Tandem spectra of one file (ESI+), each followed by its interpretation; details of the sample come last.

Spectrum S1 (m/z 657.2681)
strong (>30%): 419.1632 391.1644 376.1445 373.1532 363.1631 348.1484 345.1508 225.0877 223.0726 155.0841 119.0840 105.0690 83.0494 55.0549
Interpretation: By mass alone: 105.0690 C8H9+, 83.0494 C5H7O+, 55.0549 C4H7+. Candidate ion formulas, none certain: C26H45N2O17+ 0.09. Retention time: 26.7 min.

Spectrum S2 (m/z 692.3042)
strong (>30%): 497.1925 466.1683 465.1661 447.1561 437.1718 419.1608
medium (5-30%): 565.2190 479.1819 469.1978 438.1755 420.1679 [C27H22N3O2+] 409.1763 391.1643 225.0909
Interpretation: Best ion formula, uncertain: C39H42N5O7+. Retention time: 26.8 min.

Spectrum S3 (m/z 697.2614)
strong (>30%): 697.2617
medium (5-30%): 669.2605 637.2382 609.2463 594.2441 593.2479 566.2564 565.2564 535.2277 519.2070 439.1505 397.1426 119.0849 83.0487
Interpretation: Neutral losses: C2H4O2 to 637.2382. By mass alone: 119.0849 C9H11+. Retention time: 26.8 min.

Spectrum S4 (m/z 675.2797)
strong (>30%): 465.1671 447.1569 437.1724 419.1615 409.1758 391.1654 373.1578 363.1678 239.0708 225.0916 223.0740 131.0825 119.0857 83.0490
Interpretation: By mass alone: 119.0857 C9H11+. Retention time: 26.8 min.

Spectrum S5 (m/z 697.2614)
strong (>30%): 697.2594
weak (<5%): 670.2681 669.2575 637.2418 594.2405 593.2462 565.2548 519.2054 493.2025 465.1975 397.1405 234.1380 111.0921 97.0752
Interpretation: Neutral losses: C2H4O2 to 637.2418. By mass alone: 111.0921 C6H11N2+, 97.0752 C5H9N2+. Retention time: 26.8 min.

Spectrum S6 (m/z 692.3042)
strong (>30%): 465.1677 [C30H25O5+] 447.1564 437.1714 419.1618 [C29H23O3+] 409.1761 391.1658 225.0886 83.0497 [C5H7O+]
medium (5-30%): 438.1798 420.1638 401.1534 [C29H21O2+] 239.0715 223.0714 [C10H11N2O4+] 119.0855 [C9H11+]
Interpretation: Best ion formula, uncertain: C39H42N5O7+. Retention time: 26.8 min.

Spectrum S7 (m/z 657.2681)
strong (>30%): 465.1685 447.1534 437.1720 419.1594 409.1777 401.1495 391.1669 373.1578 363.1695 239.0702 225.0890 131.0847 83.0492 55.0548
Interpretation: By mass alone: 131.0847 C10H11+, 55.0548 C4H7+. Retention time: 26.7 min.

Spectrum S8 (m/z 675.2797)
strong (>30%): 466.1707 465.1668 [C30H25O5+] 447.1560 437.1725 [C29H25O4+] 419.1613 [C29H23O3+] 409.1775 [C28H25O3+] 391.1675 [C28H23O2+]
medium (5-30%): 497.1935 [C31H29O6+ loss of C7H14O5] 451.1887 [C30H27O4+] 438.1779 420.1627 225.0901 223.0724 83.0498 [C5H7O+]
Interpretation: Best ion formula, uncertain: C38H43O11+. Retention time: 26.8 min.

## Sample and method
Species: Sarcandra hainanensis
Acquired on: 6520B Q-TOF LC/MS
Material: plant extract
Data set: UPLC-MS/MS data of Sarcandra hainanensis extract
